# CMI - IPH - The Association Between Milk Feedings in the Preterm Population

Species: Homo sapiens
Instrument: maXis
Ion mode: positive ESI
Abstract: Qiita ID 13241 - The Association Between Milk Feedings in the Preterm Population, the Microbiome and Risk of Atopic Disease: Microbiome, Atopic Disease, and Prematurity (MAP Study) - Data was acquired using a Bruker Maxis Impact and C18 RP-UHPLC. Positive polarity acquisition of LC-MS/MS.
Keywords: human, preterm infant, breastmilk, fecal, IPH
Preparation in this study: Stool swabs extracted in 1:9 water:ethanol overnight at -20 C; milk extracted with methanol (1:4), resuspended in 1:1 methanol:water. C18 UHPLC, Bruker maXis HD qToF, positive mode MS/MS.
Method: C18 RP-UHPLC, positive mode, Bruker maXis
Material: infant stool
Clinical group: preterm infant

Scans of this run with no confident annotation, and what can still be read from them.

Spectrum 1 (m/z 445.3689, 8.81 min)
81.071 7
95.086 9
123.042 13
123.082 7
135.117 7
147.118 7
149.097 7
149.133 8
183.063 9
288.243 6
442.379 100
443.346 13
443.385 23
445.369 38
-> Ion formula probably C29H49O3+. This spectrum alone may not be enough to confirm it. Much of the strong signal is not assigned to this ion.

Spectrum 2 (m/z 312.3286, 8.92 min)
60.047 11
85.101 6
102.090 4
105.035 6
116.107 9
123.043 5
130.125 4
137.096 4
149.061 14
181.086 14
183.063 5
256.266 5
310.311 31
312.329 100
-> Ion formula probably C20H42NO+.

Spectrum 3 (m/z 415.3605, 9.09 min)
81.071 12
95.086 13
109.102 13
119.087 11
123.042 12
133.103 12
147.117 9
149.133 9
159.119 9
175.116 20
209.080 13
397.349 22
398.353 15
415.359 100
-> Precursor loses H2O to 397.349. Small ions: 149.133 C11H17+, 147.117 C11H15+, 109.102 C8H13+, 95.086 C7H11+, 81.071 C6H9+.

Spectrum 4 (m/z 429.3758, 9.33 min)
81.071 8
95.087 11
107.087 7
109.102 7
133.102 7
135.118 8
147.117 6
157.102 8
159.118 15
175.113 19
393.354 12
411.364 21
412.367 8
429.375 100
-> [M+H]+ of C29H48O2; a weak lead is CCC(CCC(C)C1CCC2C3C(=O)C=C4CC(O)CCC4(C)C3CCC12C)C(C)C or something close to it. Estimated probability 0.51.
Peak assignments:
  95.087: C7H11+
  107.087: C8H11+
  109.102: C8H13+
  133.102: C10H13+
  135.118: C10H15+
  147.117: C11H15+
  157.102: C12H13+
  159.118: C12H15+
  175.113: C12H15O+
  393.354: C29H45+ loss of 2 H2O
  411.364: C29H47O+ loss of H2O
  429.375: C29H49O2+ (precursor)
Ranked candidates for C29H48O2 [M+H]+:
  CCC(CCC(C)C1CCC2C3C(=O)C=C4CC(O)CCC4(C)C3CCC12C)C(C)C (0.24)
  6alpha-hydroxystigmast-4-en-3-one, CCC(CCC(C)C1CCC2C3CC(O)C4=CC(=O)CCC4(C)C3CCC12C)C(C)C (0.10)
  CCC(CCC(C)C1CCC2C3C(C=O)=C4CC(O)CCC4(C)C3CCC12C)C(C)C (0.05)
  something else (0.61)

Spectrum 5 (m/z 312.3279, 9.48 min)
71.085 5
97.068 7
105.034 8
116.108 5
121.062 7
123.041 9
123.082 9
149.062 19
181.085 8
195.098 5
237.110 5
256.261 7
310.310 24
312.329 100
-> Ion formula probably C20H42NO+. This scan alone may not settle the call.

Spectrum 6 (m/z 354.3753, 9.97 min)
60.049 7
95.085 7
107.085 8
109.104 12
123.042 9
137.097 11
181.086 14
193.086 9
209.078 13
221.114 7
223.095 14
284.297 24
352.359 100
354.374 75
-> Composition C23H48NO+; not identified further.

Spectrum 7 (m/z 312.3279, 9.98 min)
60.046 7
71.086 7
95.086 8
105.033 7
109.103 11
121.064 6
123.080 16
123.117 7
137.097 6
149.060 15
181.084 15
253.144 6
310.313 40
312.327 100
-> Ion formula probably C20H42NO+.

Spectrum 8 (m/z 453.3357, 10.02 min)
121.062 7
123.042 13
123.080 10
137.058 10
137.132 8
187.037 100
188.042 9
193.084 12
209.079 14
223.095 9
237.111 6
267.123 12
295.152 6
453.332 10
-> Ion formula probably C30H45O3+. This scan alone may not settle the call. Much of the strong signal is not assigned to this ion.
